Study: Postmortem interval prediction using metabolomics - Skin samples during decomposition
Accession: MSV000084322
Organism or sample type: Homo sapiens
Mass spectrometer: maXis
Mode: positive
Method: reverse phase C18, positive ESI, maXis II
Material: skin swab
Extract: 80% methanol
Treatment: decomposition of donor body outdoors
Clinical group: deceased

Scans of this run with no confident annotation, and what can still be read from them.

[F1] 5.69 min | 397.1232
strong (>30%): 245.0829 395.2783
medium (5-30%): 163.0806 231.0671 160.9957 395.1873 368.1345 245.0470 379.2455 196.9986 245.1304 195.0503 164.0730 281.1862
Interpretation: Best ion formula, uncertain: C20H22NaO7+. This ion alone may not settle the call.

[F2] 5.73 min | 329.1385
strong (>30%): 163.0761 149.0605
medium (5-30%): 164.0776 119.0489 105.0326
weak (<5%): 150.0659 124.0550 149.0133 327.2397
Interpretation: [M+H]+ of C19H20O5; best candidate, uncertain: 2-(2-benzoyloxyethoxy)ethyl 4-methylbenzoate, Cc1ccc(C(=O)OCCOCCOC(=O)c2ccccc2)cc1. Likely class: Benzene and substituted derivatives.
Candidates for C19H20O5 [M+H]+, with the chance of each: 2-(2-benzoyloxyethoxy)ethyl 4-methylbenzoate, Cc1ccc(C(=O)OCCOCCOC(=O)c2ccccc2)cc1: 61% | not listed: 39%
Fragment ions: 163.0761 C10H11O2+ (loss of C9H10O3) | 149.0605 C9H9O2+ (loss of C10H12O3) | 119.0489 C8H7O+ | 105.0326 C7H5O+

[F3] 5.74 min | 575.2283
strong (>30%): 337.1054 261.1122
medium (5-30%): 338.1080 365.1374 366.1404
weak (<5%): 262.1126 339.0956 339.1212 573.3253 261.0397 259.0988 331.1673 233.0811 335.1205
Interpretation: Best ion formula, uncertain: C31H36NaO9+.

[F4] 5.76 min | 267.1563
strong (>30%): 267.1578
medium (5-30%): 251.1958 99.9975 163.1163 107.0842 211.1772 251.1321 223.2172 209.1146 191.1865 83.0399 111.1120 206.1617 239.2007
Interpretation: Best ion formula, uncertain: C15H23O4+. A better scan would help confirm this.

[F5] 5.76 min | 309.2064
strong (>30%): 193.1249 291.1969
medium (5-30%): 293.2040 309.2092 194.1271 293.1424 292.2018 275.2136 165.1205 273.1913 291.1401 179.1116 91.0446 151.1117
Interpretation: Best ion formula, uncertain: C18H29O4+. Some main peaks are unassigned, so the spectrum may be mixed.

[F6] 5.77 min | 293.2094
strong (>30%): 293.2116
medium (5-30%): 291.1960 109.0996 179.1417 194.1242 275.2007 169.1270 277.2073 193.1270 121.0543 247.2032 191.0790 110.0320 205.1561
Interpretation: Best ion formula, uncertain: C18H29O3+.

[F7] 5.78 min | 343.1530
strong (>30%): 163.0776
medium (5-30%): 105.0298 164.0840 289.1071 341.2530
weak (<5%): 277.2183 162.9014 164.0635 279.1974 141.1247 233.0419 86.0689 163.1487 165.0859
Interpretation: The ion is C20H23O5+. Some main peaks are unassigned, so the spectrum may be mixed.

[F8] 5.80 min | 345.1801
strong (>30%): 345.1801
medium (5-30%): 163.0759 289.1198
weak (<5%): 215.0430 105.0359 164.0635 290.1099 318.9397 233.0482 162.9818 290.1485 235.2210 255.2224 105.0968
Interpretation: Best ion formula, uncertain: C19H25N2O4+.
Fragment ions: 345.1801 C19H25N2O4+ (precursor) | 289.1198 C15H17N2O4+ (loss of C4H8) | 215.0430 C11H7N2O3+ (loss of C8H18O) | 163.0759 C10H11O2+ (loss of C9H14N2O2)

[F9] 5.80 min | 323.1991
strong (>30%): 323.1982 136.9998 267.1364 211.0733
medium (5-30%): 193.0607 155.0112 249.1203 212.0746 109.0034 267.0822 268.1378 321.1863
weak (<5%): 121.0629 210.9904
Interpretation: Best ion formula, uncertain: C15H32O5P+.
Candidates for C15H31O5P [M+H]+, with the chance of each: butyl 3-dibutoxyphosphorylpropanoate, CCCCOC(=O)CCP(=O)(OCCCC)OCCCC: 42% | butyl 2-dibutoxyphosphorylpropanoate, CCCCOC(=O)C(C)P(=O)(OCCCC)OCCCC: 7% | not listed: 51%
Fragment ions: 323.1982 C15H32O5P+ (precursor) | 267.1364 C11H24O5P+ (loss of C4H8) | 211.0733 C7H16O5P+ (loss of C8H16) | 193.0607 C7H14O4P+ (loss of C8H18O) | 136.9998 C3H6O4P+ (loss of C12H26O) | 109.0034 C2H6O3P+

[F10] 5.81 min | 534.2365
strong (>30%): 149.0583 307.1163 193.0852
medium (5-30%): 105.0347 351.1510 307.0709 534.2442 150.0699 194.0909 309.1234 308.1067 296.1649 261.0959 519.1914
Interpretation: The ion is C27H36NO10+. A better scan would help confirm this.
Fragment ions: 307.1163 C16H19O6+ | 296.1649 C19H22NO2+ | 261.0959 C11H17O7+ | 193.0852 C11H13O3+ | 149.0583 C9H9O2+ | 105.0347 C7H5O+

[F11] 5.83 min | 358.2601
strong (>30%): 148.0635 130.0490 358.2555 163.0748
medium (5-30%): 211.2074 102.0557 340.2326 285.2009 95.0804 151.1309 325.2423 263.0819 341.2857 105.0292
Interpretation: Best ion formula, uncertain: C19H36NO5+.
Fragment ions: 358.2555 C19H36NO5+ (precursor) | 211.2074 C14H27O+ (loss of C5H9NO4) | 163.0748 C10H11O2+ (loss of C9H25NO3) | 130.0490 C5H8NO3+ | 102.0557 C4H8NO2+

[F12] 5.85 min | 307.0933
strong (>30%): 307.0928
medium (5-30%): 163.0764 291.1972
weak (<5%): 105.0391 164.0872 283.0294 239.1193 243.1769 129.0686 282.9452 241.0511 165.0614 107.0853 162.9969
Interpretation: Best ion formula, uncertain: C17H16NaO4+. A better scan would help confirm this.

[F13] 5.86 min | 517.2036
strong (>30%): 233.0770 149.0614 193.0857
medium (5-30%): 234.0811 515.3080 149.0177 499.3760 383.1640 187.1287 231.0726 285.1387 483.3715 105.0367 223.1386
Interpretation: Best ion formula, uncertain: C27H33O10+. A better scan would help confirm this. Some main peaks are unassigned, so the spectrum may be mixed.

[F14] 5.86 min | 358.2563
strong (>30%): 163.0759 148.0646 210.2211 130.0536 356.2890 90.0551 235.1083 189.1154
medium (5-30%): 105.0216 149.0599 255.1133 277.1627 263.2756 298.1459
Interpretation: The ion is C19H36NO5+. A better scan would help confirm this.

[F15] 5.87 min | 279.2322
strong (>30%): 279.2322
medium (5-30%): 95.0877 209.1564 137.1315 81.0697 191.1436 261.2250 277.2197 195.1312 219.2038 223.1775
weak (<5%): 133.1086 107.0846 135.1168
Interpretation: Best ion formula, uncertain: C18H31O2+.

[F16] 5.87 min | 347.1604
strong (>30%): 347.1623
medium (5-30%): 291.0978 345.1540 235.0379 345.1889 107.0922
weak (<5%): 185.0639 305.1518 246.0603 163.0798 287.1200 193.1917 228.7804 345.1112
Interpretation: Best ion formula, uncertain: C14H29NaO6P+. This ion alone may not settle the call.

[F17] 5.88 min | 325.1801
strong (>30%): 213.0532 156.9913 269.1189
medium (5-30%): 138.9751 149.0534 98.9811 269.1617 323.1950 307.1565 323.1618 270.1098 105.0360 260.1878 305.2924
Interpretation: Best ion formula, uncertain: C14H30O6P+. A better scan would help confirm this.

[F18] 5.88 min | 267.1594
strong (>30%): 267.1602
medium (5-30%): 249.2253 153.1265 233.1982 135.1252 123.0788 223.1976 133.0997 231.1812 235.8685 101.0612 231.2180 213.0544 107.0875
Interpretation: By mass alone: 101.0612 C5H9O2+.

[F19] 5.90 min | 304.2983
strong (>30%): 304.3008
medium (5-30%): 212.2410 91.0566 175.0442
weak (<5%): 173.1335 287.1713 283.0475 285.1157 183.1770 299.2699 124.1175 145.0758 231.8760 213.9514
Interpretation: Best ion formula, uncertain: C21H38N+.

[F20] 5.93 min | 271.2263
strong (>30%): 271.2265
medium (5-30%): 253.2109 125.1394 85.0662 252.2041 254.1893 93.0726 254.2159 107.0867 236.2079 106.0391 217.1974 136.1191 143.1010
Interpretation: Best ion formula, uncertain: C16H31O3+. A better scan would help confirm this.

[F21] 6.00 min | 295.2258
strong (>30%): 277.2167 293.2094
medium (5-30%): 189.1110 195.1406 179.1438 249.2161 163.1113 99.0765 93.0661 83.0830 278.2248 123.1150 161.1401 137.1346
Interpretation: The ion is C18H31O3+.

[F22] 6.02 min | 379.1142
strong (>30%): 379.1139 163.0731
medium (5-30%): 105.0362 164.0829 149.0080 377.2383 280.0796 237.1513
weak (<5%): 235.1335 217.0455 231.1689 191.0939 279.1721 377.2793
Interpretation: Best ion formula, uncertain: C20H20NaO6+.
Fragment ions: 379.1139 C20H20NaO6+ (precursor) | 217.0455 C10H10NaO4+ (loss of C10H10O2) | 163.0731 C8H12NaO2+ | 149.0080 C4H5O6+

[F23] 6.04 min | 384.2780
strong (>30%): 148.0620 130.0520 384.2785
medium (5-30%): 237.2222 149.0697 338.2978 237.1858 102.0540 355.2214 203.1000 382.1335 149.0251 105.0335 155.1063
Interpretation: A weak lead: FA 16:1 amide of glutamic acid, C21H37NO5, [M+H]+. A better scan would help confirm this.
Fragment ions: 384.2785 C21H38NO5+ (precursor) | 237.2222 C16H29O+ (loss of C5H9NO4) | 237.1858 C15H25O2+ (loss of C6H13NO3) | 155.1063 C9H15O2+ | 149.0251 C8H5O3+ | 148.0620 C5H10NO4+ | 105.0335 C7H5O+ | 102.0540 C4H8NO2+

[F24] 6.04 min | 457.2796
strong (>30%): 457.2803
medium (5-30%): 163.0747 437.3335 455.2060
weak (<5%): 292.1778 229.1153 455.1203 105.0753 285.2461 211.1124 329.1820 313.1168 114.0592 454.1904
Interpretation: Best ion formula, uncertain: C22H42NaO8+. This ion alone may not settle the call.

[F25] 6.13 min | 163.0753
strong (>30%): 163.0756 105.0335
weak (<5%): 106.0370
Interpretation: The ion is C10H11O2+.
Candidates, with the chance of each: Allyl benzoate, C=CCOC(=O)c1ccccc1 as [M+H]+: 38% | Benzoylacetone, CC(=O)CC(=O)c1ccccc1 as [M+H]+: 11% | 3-hydroxypropyl benzoate, O=C(OCCCO)c1ccccc1 as [M+H-H2O]+: 6% | not listed: 45%
Fragment ions: 163.0756 C10H11O2+ (precursor) | 105.0335 C7H5O+ (loss of C3H6O)

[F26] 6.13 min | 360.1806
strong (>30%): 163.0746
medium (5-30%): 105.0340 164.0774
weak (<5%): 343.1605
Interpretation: [M+NH4]+ of C20H22O5; best candidate, uncertain: Di(propylene glycol) dibenzoate, CC(COCC(C)OC(=O)c1ccccc1)OC(=O)c1ccccc1. Likely class: Benzene and substituted derivatives.
Candidates for C20H22O5 [M+NH4]+, with the chance of each: Di(propylene glycol) dibenzoate, CC(COCC(C)OC(=O)c1ccccc1)OC(=O)c1ccccc1: 63% | 2-(2-benzoyloxypropoxy)propyl benzoate, CC(COC(=O)c1ccccc1)OCC(C)OC(=O)c1ccccc1: 14% | 2-(1-benzoyloxypropan-2-yloxy)propyl benzoate, CC(COC(=O)c1ccccc1)OC(C)COC(=O)c1ccccc1: 6% | 3-(3-benzoyloxypropoxy)propyl benzoate, O=C(OCCCOCCCOC(=O)c1ccccc1)c1ccccc1: 4% | not listed: 13%
Fragment ions: 163.0746 C10H11O2+ (loss of C10H15NO3) | 105.0340 C7H5O+

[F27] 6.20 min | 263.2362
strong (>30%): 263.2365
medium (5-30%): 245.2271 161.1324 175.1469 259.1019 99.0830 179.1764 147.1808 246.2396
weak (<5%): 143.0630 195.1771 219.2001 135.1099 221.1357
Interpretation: Best ion formula, uncertain: C18H31O+.

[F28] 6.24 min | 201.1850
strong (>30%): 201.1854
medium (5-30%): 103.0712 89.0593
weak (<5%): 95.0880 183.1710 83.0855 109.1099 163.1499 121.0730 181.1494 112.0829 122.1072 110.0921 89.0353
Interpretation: Best ion formula, uncertain: C12H25O2+.

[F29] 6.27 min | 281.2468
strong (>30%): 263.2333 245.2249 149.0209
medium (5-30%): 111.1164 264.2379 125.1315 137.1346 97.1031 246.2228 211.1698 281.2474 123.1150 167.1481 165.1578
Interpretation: The ion is C18H33O2+. Some main peaks are unassigned, so the spectrum may be mixed.
